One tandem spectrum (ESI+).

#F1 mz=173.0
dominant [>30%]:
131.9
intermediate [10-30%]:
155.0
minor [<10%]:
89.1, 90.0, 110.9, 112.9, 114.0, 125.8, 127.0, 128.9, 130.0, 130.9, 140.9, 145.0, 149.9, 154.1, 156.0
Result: Reads as inorganic or metal-containing ion. Eluted at 46 s.

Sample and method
Source: Spheciospongia vesparium
Acquired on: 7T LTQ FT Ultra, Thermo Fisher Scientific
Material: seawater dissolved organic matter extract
Treatment: inhalant reef water
Setting: near-shore hard bottom reef
Method: reverse phase LC, positive ESI, FT-ICR
Title: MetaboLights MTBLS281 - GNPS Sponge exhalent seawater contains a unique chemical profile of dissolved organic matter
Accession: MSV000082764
